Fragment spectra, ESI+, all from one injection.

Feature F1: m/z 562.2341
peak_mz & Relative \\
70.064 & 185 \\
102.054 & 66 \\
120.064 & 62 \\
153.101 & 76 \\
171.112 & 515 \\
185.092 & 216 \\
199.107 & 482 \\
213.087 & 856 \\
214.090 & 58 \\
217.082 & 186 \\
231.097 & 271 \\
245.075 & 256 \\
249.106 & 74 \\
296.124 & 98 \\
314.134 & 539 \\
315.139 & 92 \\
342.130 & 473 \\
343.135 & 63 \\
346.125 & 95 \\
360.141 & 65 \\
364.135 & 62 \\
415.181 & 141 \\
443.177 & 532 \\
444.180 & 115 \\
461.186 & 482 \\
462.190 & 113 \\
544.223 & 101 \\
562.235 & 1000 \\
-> Neutral losses: H2O to 544.223. Fragments with one fitting formula: 120.064 C4H10NO3+, 102.054 C4H8NO2+, 70.064 C4H8N+. No confident formula. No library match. Retention 0.5 min.

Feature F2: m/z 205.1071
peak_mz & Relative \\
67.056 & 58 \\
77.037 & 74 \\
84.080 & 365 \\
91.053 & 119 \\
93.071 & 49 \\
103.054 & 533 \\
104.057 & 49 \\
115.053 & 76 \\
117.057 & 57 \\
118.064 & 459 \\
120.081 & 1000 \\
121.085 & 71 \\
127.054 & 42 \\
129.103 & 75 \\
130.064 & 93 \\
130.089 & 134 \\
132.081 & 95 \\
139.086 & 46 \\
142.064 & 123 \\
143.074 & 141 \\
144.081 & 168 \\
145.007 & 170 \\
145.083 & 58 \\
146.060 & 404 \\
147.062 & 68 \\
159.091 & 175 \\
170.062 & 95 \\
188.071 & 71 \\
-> Fragments with one fitting formula: 132.081 C9H10N+, 130.064 C9H8N+, 129.103 C6H13N2O+, 120.081 C8H10N+, 118.064 C8H8N+, 84.080 C5H10N+. Candidate ion formulas, none certain: C10H13N4O+ 0.14. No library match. Retention 0.6 min.

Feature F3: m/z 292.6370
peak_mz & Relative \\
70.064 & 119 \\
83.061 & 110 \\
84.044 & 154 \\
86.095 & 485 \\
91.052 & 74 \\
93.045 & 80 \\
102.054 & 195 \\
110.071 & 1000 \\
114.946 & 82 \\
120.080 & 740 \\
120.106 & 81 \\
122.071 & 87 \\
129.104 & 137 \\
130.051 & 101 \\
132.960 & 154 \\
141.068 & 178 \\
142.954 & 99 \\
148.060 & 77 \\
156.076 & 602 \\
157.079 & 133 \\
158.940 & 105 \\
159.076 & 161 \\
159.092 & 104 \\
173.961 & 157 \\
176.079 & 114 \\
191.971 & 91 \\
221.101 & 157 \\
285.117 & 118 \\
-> Fragments with one fitting formula: 86.095 C5H12N+, 84.044 C4H6NO+, 83.061 C4H7N2+. No confident formula. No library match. Retention 0.6 min.

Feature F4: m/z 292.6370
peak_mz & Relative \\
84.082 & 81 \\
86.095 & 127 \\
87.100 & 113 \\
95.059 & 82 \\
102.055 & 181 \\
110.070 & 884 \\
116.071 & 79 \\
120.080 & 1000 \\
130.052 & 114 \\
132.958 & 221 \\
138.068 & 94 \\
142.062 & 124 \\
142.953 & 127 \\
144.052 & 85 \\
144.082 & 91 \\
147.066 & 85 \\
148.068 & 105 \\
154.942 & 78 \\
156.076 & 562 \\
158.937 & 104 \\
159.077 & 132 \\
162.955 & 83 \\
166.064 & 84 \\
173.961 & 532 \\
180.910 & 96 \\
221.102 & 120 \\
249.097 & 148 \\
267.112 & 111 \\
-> No confident formula. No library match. Retention 0.7 min.

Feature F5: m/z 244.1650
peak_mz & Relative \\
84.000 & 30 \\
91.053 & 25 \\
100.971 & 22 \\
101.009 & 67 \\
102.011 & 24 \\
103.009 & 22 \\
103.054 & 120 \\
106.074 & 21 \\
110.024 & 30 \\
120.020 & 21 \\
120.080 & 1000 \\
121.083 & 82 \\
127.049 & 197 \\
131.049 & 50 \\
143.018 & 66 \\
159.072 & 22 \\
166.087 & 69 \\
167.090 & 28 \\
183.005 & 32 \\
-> Fragments with one fitting formula: 120.080 C8H10N+. Candidate ion formulas, none certain: C11H22N3O3+ 0.28. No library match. Retention 0.7 min.

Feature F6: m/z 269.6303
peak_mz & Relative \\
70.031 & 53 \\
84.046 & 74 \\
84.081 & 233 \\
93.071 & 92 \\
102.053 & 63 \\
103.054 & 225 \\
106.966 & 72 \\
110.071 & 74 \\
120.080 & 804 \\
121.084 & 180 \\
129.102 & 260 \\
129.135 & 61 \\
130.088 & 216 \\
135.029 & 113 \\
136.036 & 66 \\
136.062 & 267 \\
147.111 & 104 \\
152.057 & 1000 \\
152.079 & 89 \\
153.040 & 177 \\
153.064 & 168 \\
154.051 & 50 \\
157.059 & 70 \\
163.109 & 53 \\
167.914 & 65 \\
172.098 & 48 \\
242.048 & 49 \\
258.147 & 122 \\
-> No confident formula. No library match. Retention 0.7 min.

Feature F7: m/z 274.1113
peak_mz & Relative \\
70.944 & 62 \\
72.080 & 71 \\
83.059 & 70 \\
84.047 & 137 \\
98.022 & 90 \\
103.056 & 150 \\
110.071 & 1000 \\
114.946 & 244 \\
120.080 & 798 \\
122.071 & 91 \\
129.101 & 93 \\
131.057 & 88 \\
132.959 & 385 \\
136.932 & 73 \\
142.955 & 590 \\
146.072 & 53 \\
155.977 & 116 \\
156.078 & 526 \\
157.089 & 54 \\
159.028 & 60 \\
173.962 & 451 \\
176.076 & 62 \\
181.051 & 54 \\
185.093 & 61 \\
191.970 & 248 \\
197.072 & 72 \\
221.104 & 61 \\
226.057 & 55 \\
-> Fragments with one fitting formula: 120.080 C8H10N+, 72.080 C4H10N+. No confident formula. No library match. Retention 0.7 min.

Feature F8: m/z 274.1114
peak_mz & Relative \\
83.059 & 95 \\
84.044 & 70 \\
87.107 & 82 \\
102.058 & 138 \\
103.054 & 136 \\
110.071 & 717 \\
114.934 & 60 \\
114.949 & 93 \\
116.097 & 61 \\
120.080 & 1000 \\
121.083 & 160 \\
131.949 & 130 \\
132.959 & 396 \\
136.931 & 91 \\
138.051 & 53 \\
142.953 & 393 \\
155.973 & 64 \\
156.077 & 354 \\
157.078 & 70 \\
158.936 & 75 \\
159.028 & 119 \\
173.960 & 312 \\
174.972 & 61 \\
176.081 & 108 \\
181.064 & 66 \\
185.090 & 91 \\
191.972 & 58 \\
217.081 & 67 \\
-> Fragments with one fitting formula: 120.080 C8H10N+, 103.054 C8H7+, 84.044 C4H6NO+. No confident formula. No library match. Retention 0.7 min.

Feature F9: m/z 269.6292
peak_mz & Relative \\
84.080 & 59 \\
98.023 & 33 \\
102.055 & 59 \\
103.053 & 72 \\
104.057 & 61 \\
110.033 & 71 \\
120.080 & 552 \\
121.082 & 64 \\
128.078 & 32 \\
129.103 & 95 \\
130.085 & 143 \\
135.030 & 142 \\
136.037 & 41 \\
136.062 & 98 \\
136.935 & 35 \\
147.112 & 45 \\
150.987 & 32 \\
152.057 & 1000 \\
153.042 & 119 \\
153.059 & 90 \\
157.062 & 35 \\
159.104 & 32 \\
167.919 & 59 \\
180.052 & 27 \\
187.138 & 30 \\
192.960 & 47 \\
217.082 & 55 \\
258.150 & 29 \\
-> No confident formula. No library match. Retention 0.8 min.

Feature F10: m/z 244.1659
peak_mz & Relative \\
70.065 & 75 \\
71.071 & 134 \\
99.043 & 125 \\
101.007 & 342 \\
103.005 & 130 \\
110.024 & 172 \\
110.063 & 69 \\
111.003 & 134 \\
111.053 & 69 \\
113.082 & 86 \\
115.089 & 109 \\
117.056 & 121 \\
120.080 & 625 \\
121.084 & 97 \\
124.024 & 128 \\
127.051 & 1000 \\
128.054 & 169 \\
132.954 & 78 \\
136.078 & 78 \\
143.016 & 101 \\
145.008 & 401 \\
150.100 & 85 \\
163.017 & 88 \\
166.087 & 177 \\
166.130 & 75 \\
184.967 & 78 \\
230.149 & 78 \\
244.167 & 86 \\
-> Fragments with one fitting formula: 120.080 C8H10N+, 70.065 C4H8N+. No confident formula. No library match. Retention 0.8 min.

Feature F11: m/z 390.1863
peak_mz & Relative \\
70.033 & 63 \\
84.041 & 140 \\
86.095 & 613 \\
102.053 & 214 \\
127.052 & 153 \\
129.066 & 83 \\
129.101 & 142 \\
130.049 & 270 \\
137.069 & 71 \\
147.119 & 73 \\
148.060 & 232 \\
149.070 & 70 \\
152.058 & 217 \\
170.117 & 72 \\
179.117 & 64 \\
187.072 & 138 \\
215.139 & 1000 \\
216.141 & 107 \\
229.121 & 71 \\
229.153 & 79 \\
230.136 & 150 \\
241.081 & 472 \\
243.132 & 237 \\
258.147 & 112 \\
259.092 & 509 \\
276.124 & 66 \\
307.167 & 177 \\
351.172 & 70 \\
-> Ion formula probably C16H28N3O8+. This scan alone may not settle the call. Retention 0.8 min.
Fragment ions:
  m/z 86.095 C5H12N+
  m/z 129.066 C5H9N2O2+
  m/z 129.101 C6H13N2O+
  m/z 130.049 C5H8NO3+
  m/z 137.069 C7H9N2O+
  m/z 148.060 C5H10NO4+
  m/z 149.070 C8H9N2O+
  m/z 152.058 C7H8N2O2+•
  m/z 170.117 C9H16NO2+
  m/z 179.117 C10H15N2O+
  m/z 187.072 C7H11N2O4+
  m/z 215.139 C10H19N2O3+ (loss of C6H9NO5)
  m/z 229.121 C15H17O2+ (loss of CH11N3O6)
  m/z 229.153 C11H21N2O3+ (loss of C5H7NO5)
  m/z 241.081 C10H13N2O5+ (loss of C6H15NO3)
  m/z 243.132 C11H19N2O4+ (loss of C5H9NO4)
  m/z 259.092 C10H15N2O6+ (loss of C6H13NO2)
  m/z 276.124 C15H18NO4+ (loss of CH10N2O4)
Chance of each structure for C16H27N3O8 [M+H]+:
  Ile-Glu-Glu, CCC(C)C(N)C(=O)NC(CCC(=O)O)C(=O)NC(CCC(=O)O)C(=O)O (7%)
  Leu-Glu-Glu, CC(C)CC(N)C(=O)NC(CCC(=O)O)C(=O)NC(CCC(=O)O)C(=O)O (3%)
  not listed (90%)

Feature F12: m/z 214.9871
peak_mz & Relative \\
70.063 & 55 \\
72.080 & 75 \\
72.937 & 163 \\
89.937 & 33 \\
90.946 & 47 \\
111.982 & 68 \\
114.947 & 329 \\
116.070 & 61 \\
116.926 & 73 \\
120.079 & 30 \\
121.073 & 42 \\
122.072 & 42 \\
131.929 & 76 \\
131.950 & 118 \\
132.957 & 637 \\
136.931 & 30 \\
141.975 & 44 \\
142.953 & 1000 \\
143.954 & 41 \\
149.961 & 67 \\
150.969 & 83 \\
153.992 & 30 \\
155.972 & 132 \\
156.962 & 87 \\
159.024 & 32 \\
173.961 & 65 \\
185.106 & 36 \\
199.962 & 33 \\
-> Reads as inorganic or metal-containing ion. Retention 0.8 min.

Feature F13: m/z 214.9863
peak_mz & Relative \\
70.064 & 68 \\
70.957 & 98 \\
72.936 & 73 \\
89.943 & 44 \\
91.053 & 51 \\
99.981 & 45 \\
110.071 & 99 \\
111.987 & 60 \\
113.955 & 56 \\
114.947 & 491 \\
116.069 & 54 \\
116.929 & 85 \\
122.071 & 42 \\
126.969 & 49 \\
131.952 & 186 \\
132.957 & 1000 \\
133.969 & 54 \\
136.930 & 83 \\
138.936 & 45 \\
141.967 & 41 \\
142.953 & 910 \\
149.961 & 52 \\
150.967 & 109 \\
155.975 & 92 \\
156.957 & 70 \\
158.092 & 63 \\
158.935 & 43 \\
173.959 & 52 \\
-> Reads as inorganic or metal-containing ion. Retention 0.8 min.

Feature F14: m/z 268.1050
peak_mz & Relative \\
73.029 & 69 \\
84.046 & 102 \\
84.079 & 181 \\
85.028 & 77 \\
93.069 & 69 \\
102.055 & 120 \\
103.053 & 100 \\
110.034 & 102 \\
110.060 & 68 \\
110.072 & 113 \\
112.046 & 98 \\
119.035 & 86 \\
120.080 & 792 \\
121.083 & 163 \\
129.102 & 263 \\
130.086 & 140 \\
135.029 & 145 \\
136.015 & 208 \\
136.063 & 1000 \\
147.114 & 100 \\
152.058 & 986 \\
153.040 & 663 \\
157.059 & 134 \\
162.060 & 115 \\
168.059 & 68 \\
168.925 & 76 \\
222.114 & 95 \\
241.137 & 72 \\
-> Likely formula C10H13N5O4 ([M+H]+, ion C10H14N5O4+). Likely class: Purine nucleosides. This scan alone may not settle the call. Retention 0.9 min.
Fragment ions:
  m/z 73.029 C3H5O2+ (loss of C7H9N5O2)
  m/z 85.028 C4H5O2+ (loss of C6H9N5O2)
  m/z 93.069 C7H9+ (loss of C3H5N5O4)
  m/z 102.055 C4H8NO2+ (loss of C6H6N4O2)
  m/z 110.034 C4H4N3O+ (loss of C6H10N2O3)
  m/z 110.060 C6H8NO+ (loss of C4H6N4O3)
  m/z 119.035 C5H3N4+ (loss of C5H11NO4)
  m/z 120.080 C8H10N+ (loss of C2H4N4O4)
  m/z 130.086 C6H12NO2+ (loss of C4H2N4O2)
  m/z 135.029 C5H3N4O+ (loss of C5H11NO3)
  m/z 136.015 C7H4O3+•
  m/z 136.063 C7H8N2O+•
  m/z 152.058 C7H8N2O2+•
  m/z 153.040 C5H5N4O2+ (loss of C5H9NO2)
Chance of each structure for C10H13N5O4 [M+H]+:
  2'-Deoxyguanosine, N=c1nc(O)c2ncn(C3CC(O)C(CO)O3)c2[nH]1 (19%)
  O=c1[nH]c(NC2CC(O)C(CO)O2)nc2nc[nH]c12 (3%)
  not listed (78%)

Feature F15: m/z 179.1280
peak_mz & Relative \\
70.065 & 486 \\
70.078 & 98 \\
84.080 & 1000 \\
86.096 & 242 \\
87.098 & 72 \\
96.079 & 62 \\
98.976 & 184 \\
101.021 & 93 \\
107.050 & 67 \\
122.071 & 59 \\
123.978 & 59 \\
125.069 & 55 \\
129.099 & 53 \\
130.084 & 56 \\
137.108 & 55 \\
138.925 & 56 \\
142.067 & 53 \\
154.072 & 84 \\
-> Fragments with one fitting formula: 86.096 C5H12N+, 84.080 C5H10N+, 70.065 C4H8N+. Candidate ion formulas, none certain: C9H15N4+ 0.24. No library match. Retention 0.9 min.

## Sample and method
Sample origin: Pseudomonas aeruginosa
Instrument: impact
Study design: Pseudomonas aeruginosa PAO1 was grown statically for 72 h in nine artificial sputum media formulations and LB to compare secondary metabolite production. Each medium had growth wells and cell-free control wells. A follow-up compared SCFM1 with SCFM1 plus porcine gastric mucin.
Strain: PAO1
Time: 72 h
Setting: static 24-well plate, 37 C
Medium: ASMDM artificial sputum medium
Porcine gastric mucin % w/v: 1
Dataset: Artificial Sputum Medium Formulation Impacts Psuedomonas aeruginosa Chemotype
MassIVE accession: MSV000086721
